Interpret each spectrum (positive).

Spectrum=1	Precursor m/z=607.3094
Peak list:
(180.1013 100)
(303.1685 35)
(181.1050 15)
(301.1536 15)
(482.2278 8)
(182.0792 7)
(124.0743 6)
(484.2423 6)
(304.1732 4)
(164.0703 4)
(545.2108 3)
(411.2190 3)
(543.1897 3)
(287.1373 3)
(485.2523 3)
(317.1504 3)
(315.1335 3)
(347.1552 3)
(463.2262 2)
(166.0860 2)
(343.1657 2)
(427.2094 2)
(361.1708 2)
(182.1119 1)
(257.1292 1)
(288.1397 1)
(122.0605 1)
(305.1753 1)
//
Ion C33H43N4O7+, likely [M+H]+ of C33H42N4O7; structure open. Class: Tetrapyrroles and derivatives. (p = 0.87). Eluted at 4.8 min.
Peaks:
  484.2423 C26H34N3O6+ (loss of C7H9NO)
  482.2278 C26H32N3O6+ (loss of C7H11NO)
  301.1536 C17H21N2O3+
  180.1013 C10H14NO2+

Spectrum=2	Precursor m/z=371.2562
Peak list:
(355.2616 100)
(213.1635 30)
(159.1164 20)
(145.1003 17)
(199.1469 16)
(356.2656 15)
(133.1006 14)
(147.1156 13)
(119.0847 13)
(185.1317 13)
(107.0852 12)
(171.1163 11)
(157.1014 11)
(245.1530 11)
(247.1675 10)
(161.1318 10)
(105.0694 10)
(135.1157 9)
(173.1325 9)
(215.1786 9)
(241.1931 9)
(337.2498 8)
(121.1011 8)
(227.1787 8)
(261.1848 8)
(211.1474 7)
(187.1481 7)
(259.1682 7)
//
Composition C24H35O3+; not identified further. (p = 1.00). Eluted at 4.9 min.
Peaks:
  261.1848 C17H25O2+ (loss of C7H10O)
  259.1682 C17H23O2+ (loss of C7H12O)
  245.1530 C16H21O2+ (loss of C8H14O)
  227.1787 C17H23+ (loss of C7H12O3)
  215.1786 C16H23+ (loss of C8H12O3)
  213.1635 C16H21+ (loss of C8H14O3)
  211.1474 C16H19+ (loss of C8H16O3)
  187.1481 C14H19+ (loss of C10H16O3)
  185.1317 C14H17+ (loss of C10H18O3)
  173.1325 C13H17+ (loss of C11H18O3)
  171.1163 C13H15+
  161.1318 C12H17+
  159.1164 C12H15+
  157.1014 C12H13+
  145.1003 C11H13+
  133.1006 C10H13+
  121.1011 C9H13+
  119.0847 C9H11+
  107.0852 C8H11+
  105.0694 C8H9+

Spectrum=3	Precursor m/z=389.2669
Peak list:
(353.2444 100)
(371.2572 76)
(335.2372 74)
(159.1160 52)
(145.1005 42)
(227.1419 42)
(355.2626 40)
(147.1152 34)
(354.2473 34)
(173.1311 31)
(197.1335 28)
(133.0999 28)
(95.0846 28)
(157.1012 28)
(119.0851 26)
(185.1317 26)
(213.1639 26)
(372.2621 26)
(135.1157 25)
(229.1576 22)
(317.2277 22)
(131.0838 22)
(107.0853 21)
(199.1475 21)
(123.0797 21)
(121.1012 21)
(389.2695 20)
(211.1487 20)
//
Composition C24H37O4+; not identified further. Class: Steroids and steroid derivatives. (p = 1.00). Eluted at 5.0 min.
Peaks:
  389.2695 C24H37O4+ precursor
  371.2572 C24H35O3+ (loss of H2O)
  335.2372 C24H31O+ (loss of 3 H2O)
  229.1576 C16H21O+ (loss of C8H16O3)
  213.1639 C16H21+ (loss of C8H16O4)
  211.1487 C16H19+ (loss of C8H18O4)
  199.1475 C15H19+ (loss of C9H18O4)
  185.1317 C14H17+
  159.1160 C12H15+
  157.1012 C12H13+
  145.1005 C11H13+
  123.0797 C8H11O+
  121.1012 C9H13+
  119.0851 C9H11+
  107.0853 C8H11+
  95.0846 C7H11+

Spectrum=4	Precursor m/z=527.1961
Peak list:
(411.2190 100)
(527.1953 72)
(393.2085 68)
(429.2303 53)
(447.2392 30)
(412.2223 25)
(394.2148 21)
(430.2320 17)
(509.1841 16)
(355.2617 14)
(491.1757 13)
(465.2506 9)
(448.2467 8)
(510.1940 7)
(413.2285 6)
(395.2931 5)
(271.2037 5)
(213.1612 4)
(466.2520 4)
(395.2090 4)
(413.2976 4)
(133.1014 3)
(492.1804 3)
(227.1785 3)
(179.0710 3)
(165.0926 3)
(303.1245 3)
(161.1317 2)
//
Losses from the precursor: H2O to 509.1841, 2 H2O to 491.1757, SO3 to 447.2392. No confident formula. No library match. Eluted at 5.1 min.

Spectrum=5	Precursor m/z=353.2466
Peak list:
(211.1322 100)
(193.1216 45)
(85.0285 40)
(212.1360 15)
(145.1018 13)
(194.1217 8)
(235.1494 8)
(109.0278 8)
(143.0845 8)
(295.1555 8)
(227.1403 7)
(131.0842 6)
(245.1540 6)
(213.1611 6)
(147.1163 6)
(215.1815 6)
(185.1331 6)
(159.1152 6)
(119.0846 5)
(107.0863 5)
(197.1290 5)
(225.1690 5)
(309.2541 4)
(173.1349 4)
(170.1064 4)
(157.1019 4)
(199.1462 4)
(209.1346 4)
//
Composition C24H33O2+; not identified further. This scan alone may not settle the call. Some main peaks are unassigned, so the spectrum may be mixed. Eluted at 5.2 min.

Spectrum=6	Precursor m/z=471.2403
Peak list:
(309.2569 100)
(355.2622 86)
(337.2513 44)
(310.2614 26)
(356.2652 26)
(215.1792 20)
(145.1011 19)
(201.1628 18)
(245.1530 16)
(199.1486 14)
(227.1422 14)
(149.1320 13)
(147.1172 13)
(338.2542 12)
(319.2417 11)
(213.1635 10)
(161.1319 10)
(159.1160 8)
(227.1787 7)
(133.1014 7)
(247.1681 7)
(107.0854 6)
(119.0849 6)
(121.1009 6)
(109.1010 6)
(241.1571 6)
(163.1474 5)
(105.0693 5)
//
Ion C24H39O7S+, likely [M+H]+ of C24H38O7S; structure open. Class: Steroids and steroid derivatives. (p = 0.85). Eluted at 5.3 min.
Structure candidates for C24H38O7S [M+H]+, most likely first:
  CC(CCC(=O)O)C1CCC2C3CCC4CC(OS(=O)(=O)O)CCC4(C)C3CC(=O)C12C (in silico): 0.13
  none of these: 0.87
Peaks:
  309.2569 C23H33+ (loss of CH6O7S)
  245.1530 C16H21O2+
  227.1787 C17H23+
  227.1422 C16H19O+
  215.1792 C16H23+
  213.1635 C16H21+
  201.1628 C15H21+
  199.1486 C15H19+
  163.1474 C12H19+
  161.1319 C12H17+
  159.1160 C12H15+
  149.1320 C11H17+
  147.1172 C11H15+
  145.1011 C11H13+
  133.1014 C10H13+
  121.1009 C9H13+
  119.0849 C9H11+
  109.1010 C8H13+
  107.0854 C8H11+
  105.0693 C8H9+

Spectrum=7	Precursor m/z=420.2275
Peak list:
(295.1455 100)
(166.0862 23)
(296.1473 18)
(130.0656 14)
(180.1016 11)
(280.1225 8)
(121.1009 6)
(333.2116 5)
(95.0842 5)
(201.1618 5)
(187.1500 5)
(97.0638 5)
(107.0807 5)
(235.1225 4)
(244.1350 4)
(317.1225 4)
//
Ion formula probably C25H30N3O3+. This ion alone may not settle the call. Eluted at 5.4 min.

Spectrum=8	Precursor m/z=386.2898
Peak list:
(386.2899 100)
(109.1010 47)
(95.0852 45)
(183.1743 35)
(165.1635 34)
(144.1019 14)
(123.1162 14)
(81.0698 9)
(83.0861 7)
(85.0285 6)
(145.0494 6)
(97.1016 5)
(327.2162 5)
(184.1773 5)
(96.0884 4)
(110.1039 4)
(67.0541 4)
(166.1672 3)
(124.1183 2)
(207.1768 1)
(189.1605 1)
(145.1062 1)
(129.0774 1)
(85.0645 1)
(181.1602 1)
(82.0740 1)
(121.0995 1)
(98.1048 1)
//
Ion C21H40NO5+, likely [M+H]+ of C21H39NO5; structure open. (p = 0.85). Eluted at 5.6 min.
Peaks:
  386.2899 C21H40NO5+ precursor
  327.2162 C18H31O5+ (loss of C3H9N)
  183.1743 C12H23O+
  165.1635 C12H21+
  145.0494 C6H9O4+
  144.1019 C7H14NO2+
  123.1162 C9H15+
  109.1010 C8H13+
  97.1016 C7H13+
  95.0852 C7H11+
  85.0285 C4H5O2+
  83.0861 C6H11+
  81.0698 C6H9+
  67.0541 C5H7+

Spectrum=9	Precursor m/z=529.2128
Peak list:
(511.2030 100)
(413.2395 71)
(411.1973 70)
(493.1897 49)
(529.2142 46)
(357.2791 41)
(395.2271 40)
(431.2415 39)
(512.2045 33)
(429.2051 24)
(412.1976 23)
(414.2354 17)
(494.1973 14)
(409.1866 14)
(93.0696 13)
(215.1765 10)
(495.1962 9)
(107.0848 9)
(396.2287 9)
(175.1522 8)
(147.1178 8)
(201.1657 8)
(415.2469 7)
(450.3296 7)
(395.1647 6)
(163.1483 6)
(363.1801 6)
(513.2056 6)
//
Losses from the precursor: H2O to 511.2030. By mass alone: 163.1483 C12H19+, 107.0848 C8H11+, 93.0696 C7H9+. No confident formula. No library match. Eluted at 5.6 min.

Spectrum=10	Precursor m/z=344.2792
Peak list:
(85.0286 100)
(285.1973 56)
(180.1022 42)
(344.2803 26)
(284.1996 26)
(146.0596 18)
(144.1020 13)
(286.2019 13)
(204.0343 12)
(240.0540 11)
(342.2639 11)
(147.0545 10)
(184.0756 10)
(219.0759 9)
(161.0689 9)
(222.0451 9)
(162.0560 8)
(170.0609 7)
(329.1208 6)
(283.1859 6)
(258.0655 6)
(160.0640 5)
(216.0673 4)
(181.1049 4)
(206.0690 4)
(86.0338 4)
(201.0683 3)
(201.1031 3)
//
Composition C19H38NO4+; not identified further. Eluted at 5.7 min.

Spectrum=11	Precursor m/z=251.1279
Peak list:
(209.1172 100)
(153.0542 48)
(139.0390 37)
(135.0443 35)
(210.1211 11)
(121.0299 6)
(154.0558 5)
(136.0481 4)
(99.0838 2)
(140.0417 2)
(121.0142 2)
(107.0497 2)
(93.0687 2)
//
Ion C14H19O4+, likely [M+H]+ of C14H18O4; structure open. (p = 0.79). Eluted at 5.8 min.
Peaks:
  209.1172 C12H17O3+ (loss of C2H2O)
  153.0542 C8H9O3+ (loss of C6H10O)
  139.0390 C7H7O3+ (loss of C7H12O)
  135.0443 C8H7O2+ (loss of C6H12O2)

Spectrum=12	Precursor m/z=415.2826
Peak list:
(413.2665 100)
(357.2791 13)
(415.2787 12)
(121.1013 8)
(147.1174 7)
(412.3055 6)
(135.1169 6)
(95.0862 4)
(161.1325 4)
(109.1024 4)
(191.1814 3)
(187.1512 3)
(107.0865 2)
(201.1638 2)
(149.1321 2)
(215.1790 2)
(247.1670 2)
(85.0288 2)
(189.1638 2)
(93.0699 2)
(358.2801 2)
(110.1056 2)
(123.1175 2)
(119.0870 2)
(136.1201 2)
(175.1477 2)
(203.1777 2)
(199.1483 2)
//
Composition C24H40NaO4+; not identified further. Eluted at 6.0 min.

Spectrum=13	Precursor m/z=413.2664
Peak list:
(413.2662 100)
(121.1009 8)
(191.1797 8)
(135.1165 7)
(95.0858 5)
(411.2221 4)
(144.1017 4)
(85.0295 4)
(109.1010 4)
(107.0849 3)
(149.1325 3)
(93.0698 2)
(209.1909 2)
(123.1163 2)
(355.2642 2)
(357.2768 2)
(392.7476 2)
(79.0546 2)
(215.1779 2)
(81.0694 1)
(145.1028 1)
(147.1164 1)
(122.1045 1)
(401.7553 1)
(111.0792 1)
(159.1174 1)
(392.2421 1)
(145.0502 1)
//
Tentatively 12-Ketolithocholic acid, CC(CCC(=O)O)C1CCC2C3CCC4CC(O)CCC4(C)C3CC(=O)C12C or a related isomer (C24H38O4, [M+Na]+). Class: Steroids and steroid derivatives. (p = 0.65). Eluted at 6.0 min.
Structure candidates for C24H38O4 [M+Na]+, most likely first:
  12-Ketolithocholic acid, CC(CCC(=O)O)C1CCC2C3CCC4CC(O)CCC4(C)C3CC(=O)C12C: 0.46
  CC(CCC(=O)O)C1CCC2C3CC(=O)C4CC(O)CCC4(C)C3CCC12C: 0.06
  3a,7k-chenodeoxy-cholic-acid, CC(CCC(=O)O)C1CCC2C3C(=O)CC4CC(O)CCC4(C)C3CCC12C: 0.05
  7beta-Hydroxy-12-oxo-5beta-cholan-24-oic Acid, CC(CCC(=O)O)C1CCC2C3C(O)CC4CCCCC4(C)C3CC(=O)C12C: 0.04
  3beta-Hydroxy-11-oxo-5beta-cholan-24-oic Acid, CC(CCC(=O)O)C1CCC2C3CCC4CC(O)CCC4(C)C3C(=O)CC12C: 0.04
  none of these: 0.35
Peaks:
  413.2662 C24H38NaO4+ precursor
  357.2768 C22H38NaO2+ (loss of C2O2)
  355.2642 C24H35O2+ (loss of H3NaO2)
  191.1797 C14H23+
  159.1174 C12H15+
  149.1325 C11H17+
  147.1164 C11H15+
  145.0502 C6H9O4+
  135.1165 C10H15+
  123.1163 C9H15+
  121.1009 C9H13+
  109.1010 C8H13+
  107.0849 C8H11+
  95.0858 C7H11+
  93.0698 C7H9+
  81.0694 C6H9+
  79.0546 C6H7+

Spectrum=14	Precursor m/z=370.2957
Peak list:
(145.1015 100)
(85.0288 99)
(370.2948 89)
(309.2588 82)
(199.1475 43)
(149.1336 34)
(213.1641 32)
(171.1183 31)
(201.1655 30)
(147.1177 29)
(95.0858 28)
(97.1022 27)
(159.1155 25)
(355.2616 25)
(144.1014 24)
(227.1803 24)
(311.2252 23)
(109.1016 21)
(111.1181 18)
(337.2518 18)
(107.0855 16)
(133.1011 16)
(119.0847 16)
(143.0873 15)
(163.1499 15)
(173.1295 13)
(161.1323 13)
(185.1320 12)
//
Composition C21H40NO4+; not identified further. This scan alone may not settle the call. Eluted at 6.0 min.

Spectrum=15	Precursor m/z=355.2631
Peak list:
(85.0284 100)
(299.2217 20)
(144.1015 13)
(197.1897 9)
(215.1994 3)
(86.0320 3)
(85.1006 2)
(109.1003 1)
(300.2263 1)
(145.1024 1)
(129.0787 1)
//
Composition C24H35O2+; not identified further. This scan alone may not settle the call. (p = 0.98). Eluted at 6.0 min.
Structure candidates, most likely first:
  12-Ketolithocholic acid, CC(CCC(=O)O)C1CCC2C3CCC4CC(O)CCC4(C)C3CC(=O)C12C as [M+H-2H2O]+: 0.43
  CC(C=CC(=O)O)C1CCC2C3CCC4CCCCC4(C)C3CC(=O)C12C as [M+H-H2O]+: 0.08
  7beta-Hydroxy-12-oxo-5beta-cholan-24-oic Acid, CC(CCC(=O)O)C1CCC2C3C(O)CC4CCCCC4(C)C3CC(=O)C12C as [M+H-2H2O]+: 0.05
  CC(CCC(=O)O)C1CCC2C3=CCC4C=CCCC4(C)C3C=CC21C as [M+H]+: 0.03
  none of these: 0.41
Peaks:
  197.1897 C13H25O+ (loss of C11H10O)
  85.0284 C4H5O2+

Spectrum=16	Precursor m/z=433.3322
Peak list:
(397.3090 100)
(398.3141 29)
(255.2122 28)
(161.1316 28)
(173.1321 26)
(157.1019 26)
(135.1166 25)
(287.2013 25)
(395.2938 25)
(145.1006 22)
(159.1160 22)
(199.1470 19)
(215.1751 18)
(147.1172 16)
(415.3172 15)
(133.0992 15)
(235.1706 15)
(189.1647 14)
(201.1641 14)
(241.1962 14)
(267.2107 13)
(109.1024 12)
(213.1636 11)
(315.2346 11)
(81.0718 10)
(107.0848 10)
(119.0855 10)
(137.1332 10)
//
Likely trihydroxycholestanoic acid, CC(CCCC(C)C1CCC2C3C(O)CC4CC(O)CCC4(C)C3CC(O)C12C)C(=O)O or a close isomer (C27H46O5, [M+H-H2O]+). Class: Steroids and steroid derivatives. (p = 0.79). Eluted at 6.0 min.
Structure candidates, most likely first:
  trihydroxycholestanoic acid, CC(CCCC(C)C1CCC2C3C(O)CC4CC(O)CCC4(C)C3CC(O)C12C)C(=O)O as [M+H-H2O]+: 0.12
  3beta,7alpha-Dihydroxy-5-cholestenoate, CC(CCCC(C)C1CCC2C3C(O)C=C4CC(O)CCC4(C)C3CCC12C)C(=O)O as [M+H]+: 0.04
  3beta,4beta-dihydroxycholest-5-en-26-oate, CC(CCCC(C)C1CCC2C3CC=C4C(O)C(O)CCC4(C)C3CCC12C)C(=O)O as [M+H]+: 0.04
  none of these: 0.80
Peaks:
  397.3090 C27H41O2+ (loss of 2 H2O)
  287.2013 C19H27O2+ (loss of C8H18O2)
  213.1636 C16H21+
  201.1641 C15H21+
  189.1647 C14H21+
  173.1321 C13H17+
  161.1316 C12H17+
  159.1160 C12H15+
  157.1019 C12H13+
  147.1172 C11H15+
  145.1006 C11H13+
  137.1332 C10H17+
  135.1166 C10H15+
  119.0855 C9H11+
  107.0848 C8H11+

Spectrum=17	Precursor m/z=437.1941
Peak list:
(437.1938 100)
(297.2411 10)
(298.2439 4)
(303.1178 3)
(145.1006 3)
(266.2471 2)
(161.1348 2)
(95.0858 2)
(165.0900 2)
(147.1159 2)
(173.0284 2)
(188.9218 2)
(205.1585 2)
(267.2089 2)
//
Ion formula probably C24H30NaO6+. This scan alone may not settle the call. Eluted at 6.1 min.

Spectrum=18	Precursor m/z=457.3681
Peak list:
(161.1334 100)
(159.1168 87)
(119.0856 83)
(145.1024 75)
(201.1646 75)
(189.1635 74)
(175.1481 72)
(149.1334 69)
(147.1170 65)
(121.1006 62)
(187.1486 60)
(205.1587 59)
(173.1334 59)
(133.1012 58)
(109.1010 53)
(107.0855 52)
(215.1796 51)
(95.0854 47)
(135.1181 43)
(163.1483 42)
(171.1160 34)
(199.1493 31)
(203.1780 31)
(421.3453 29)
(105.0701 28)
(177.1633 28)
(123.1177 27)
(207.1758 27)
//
Composition C30H49O3+; not identified further. This scan alone may not settle the call. (p = 0.96). Eluted at 6.2 min.
Structure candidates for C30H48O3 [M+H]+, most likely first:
  Katonic acid, CC1(C(=O)O)CCC2(C)CCC3(C)C(=CCC4C5(C)CCC(O)C(C)(C)C5CCC43C)C2C1: 0.06
  Betulinic Acid, C=C(C)C1CCC2(C(=O)O)CCC3(C)C(CCC4C5(C)CCC(O)C(C)(C)C5CCC43C)C12: 0.03
  Oleanolic acid, CC1(C)CCC2(C(=O)O)CCC3(C)C(=CCC4C5(C)CCC(O)C(C)(C)C5CCC43C)C2C1: 0.03
  CC1CCC2(C=O)CCC3(C)C(=CCC4C5(C)CC(O)C(O)C(C)(C)C5CCC43C)C2C1C: 0.03
  none of these: 0.85
Peaks:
  421.3453 C30H45O+ (loss of 2 H2O)
  215.1796 C16H23+
  205.1587 C14H21O+
  201.1646 C15H21+
  189.1635 C14H21+
  187.1486 C14H19+
  177.1633 C13H21+
  175.1481 C13H19+
  173.1334 C13H17+
  171.1160 C13H15+
  163.1483 C12H19+
  161.1334 C12H17+
  159.1168 C12H15+
  149.1334 C11H17+
  147.1170 C11H15+
  133.1012 C10H13+
  123.1177 C9H15+
  121.1006 C9H13+
  119.0856 C9H11+
  109.1010 C8H13+
  107.0855 C8H11+
  105.0701 C8H9+
  95.0854 C7H11+

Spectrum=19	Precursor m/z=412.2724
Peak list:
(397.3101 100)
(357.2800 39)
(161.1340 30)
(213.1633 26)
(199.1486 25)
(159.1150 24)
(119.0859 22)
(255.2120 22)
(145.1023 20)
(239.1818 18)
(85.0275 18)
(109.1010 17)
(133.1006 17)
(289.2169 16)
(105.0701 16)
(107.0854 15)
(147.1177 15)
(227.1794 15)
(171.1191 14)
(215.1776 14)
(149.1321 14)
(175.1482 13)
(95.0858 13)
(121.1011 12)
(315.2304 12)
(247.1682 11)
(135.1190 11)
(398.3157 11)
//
By mass alone: 149.1321 C11H17+, 133.1006 C10H13+, 121.1011 C9H13+, 119.0859 C9H11+, 109.1010 C8H13+, 107.0854 C8H11+, 105.0701 C8H9+, 95.0858 C7H11+. No confident formula. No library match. Eluted at 6.4 min.

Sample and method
Species: Acinonyx jubatus
Instrument: maXis
Method: C18 positive ESI maXis
Material: feces
Health: unhealthy
Treatment: original diet (Special Beef)
Data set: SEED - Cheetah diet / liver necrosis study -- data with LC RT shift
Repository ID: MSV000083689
